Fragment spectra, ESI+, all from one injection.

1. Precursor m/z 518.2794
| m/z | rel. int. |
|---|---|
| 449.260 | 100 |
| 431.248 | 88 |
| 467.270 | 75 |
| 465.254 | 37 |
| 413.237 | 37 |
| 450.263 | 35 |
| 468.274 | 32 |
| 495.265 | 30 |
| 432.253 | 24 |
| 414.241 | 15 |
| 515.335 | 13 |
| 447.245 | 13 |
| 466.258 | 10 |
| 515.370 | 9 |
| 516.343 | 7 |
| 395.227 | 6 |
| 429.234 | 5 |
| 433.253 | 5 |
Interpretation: Ranked ion formulas (unconfirmed): C25H44NO8S+ 0.15. tR 5.7 min.

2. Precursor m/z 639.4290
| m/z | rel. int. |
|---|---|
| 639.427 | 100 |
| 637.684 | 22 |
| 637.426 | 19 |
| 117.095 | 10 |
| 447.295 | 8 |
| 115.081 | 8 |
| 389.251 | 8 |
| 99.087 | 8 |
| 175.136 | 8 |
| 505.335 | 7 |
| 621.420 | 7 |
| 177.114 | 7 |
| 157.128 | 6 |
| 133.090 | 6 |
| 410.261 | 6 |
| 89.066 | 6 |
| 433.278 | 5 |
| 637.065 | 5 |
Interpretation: Neutral losses: H2O to 621.420. tR 9.4 min.

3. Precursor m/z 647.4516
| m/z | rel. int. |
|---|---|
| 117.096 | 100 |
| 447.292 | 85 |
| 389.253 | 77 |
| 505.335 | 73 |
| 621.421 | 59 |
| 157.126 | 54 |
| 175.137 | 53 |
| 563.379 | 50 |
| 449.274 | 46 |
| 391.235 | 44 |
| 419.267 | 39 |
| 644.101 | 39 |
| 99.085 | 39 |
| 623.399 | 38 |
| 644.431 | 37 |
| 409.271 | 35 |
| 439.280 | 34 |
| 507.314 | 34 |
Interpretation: Best ion formula, uncertain: C36H64NaO8+. The call may need more than this one scan. Some main peaks are unassigned, so the spectrum may be mixed. tR 9.8 min.

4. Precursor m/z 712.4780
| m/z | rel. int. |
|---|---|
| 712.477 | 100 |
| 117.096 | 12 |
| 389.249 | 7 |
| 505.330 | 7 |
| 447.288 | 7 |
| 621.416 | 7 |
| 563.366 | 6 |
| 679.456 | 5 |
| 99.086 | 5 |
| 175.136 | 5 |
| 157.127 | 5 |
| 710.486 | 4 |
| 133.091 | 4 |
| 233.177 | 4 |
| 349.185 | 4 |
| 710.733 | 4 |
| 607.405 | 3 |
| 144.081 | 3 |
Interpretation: Neutral losses: C3H9NO2 to 621.416. tR 9.9 min.

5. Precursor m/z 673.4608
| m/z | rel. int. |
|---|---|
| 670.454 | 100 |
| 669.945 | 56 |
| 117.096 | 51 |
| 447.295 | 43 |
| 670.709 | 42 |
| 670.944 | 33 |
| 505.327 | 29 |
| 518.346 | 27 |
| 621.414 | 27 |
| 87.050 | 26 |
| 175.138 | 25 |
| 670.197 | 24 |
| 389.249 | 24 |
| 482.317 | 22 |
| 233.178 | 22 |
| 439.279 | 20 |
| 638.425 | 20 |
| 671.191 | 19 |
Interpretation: Neutral losses: H2O + NH3 to 638.425. tR 11.3 min.

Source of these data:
Mass spectrometer: impact
Preparation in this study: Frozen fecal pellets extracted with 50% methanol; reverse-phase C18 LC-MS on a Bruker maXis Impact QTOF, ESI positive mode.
Method: LC-MS C18 positive ESI, maXis Impact
Run type: pooled QC
Keywords: Chagas, fecal, Trypanosoma cruzi
Repository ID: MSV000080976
